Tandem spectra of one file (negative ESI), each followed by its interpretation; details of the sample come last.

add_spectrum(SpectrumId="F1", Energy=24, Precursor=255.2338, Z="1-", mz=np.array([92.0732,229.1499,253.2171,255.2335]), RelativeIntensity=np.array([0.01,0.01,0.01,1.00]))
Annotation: Composition C16H31O2-; not identified further. May be an in-source fragment. Retention time: 10.5 min.

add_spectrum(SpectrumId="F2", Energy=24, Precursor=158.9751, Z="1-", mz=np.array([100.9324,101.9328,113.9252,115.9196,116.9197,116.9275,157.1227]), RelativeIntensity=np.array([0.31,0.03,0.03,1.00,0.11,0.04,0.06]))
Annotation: Likely inorganic or metal-containing ion. Retention time: 10.5 min.

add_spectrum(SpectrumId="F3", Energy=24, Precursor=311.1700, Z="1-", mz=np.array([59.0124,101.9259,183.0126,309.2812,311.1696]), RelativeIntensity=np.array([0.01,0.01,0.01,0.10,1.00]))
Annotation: Tentative composition C17H27O3S-. This scan alone may not settle the call. Retention time: 10.5 min.

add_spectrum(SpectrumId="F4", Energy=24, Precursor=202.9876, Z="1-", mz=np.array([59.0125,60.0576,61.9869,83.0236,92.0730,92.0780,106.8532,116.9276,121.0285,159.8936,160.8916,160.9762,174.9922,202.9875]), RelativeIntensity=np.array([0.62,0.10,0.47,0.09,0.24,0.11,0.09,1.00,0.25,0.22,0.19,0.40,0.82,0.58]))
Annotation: Losses from the precursor: CO to 174.9922, C2H2O to 160.9762. No formula scored well. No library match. Retention time: 10.5 min.

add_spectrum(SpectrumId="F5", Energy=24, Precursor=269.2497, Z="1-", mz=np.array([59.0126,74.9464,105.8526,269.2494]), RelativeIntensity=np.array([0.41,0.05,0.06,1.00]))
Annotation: C17H33O2-; most likely C17H34O2 as [M-H]-. No structure assigned. The spectrum may be mixed. Retention time: 10.6 min.

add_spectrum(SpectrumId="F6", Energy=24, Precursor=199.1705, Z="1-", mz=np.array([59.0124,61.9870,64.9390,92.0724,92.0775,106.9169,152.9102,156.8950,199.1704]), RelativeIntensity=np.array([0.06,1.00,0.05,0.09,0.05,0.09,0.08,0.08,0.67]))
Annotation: Likely inorganic or metal-containing ion. The spectrum may be mixed. Retention time: 10.6 min.

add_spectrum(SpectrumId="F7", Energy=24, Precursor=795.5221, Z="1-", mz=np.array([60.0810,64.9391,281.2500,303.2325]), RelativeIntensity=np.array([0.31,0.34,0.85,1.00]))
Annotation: Tentative composition C44H76O10P-. Retention time: 10.6 min.

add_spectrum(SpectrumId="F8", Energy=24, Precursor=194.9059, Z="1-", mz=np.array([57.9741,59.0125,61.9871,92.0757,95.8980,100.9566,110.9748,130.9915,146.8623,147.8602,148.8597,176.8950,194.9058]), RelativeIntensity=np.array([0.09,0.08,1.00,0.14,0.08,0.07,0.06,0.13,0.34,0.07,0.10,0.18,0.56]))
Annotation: Likely inorganic or metal-containing ion. Retention time: 10.6 min.

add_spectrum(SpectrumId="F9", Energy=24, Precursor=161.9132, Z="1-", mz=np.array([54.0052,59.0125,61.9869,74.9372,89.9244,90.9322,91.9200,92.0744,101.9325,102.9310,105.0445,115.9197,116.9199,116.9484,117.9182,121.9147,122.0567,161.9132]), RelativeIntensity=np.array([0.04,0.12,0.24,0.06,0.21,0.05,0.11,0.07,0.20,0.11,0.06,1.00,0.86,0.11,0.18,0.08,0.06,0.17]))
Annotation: Likely inorganic or metal-containing ion. The spectrum may be mixed. Retention time: 10.6 min.

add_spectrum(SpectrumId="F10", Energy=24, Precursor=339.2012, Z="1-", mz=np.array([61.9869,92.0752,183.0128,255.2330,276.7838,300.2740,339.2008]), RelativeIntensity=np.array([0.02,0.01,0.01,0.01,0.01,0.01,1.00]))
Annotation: Tentative composition C19H31O3S-. Retention time: 10.6 min.

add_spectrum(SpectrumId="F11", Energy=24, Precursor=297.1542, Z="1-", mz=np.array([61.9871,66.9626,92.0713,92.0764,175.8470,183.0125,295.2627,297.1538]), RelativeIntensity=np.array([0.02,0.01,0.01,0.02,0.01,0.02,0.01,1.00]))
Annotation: Composition C16H25O3S-; not identified further. This scan alone may not settle the call. Retention time: 10.6 min.

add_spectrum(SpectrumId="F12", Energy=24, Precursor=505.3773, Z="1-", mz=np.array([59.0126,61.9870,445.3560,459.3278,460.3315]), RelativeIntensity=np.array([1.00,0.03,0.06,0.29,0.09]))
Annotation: Tentative formulas, best first: C28H49N4O4- (score 0.15, explains 51%). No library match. Retention time: 10.6 min.

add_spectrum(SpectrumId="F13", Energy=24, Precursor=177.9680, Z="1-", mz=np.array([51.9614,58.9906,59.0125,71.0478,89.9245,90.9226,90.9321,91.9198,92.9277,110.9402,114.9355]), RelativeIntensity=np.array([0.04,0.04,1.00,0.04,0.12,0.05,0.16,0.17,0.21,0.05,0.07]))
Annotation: Likely inorganic or metal-containing ion. Retention time: 10.6 min.

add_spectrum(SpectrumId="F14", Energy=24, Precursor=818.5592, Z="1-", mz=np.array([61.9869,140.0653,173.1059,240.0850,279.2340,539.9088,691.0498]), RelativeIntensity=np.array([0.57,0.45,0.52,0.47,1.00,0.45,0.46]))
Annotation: Tentative composition C43H81NO11P-. This scan alone may not settle the call. Retention time: 10.6 min.
Peak formulas, by exact mass: 279.2340: C18H31O2-

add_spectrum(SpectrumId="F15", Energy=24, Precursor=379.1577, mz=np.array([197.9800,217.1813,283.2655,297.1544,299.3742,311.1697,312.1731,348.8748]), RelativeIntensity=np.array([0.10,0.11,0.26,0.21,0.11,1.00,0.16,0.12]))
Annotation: Tentative composition C18H28NaO5S-. This ion alone may not settle the call. Retention time: 10.6 min.
Peak formulas, by exact mass: 311.1697: C17H27O3S- (loss of CHNaO2) | 297.1544: C16H25O3S- (loss of C2H3NaO2) | 217.1813: C12H25O3- (loss of C6H3NaO2S)

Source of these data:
Sample origin: Homo sapiens
MS platform: Thermo Q Exactive Orbitrap
Preparation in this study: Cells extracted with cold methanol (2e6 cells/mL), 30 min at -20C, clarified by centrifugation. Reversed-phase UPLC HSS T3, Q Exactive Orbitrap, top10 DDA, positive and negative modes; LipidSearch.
Material: cultured cells
Genotype: IFITM3 overexpression
Strain: THP1
Run details: chromatography: Reversed phase; ACQUITY UPLC HSS T3 (150 x 2.1mm,1.8um); group: THP1 Oe-IFITM3
Project: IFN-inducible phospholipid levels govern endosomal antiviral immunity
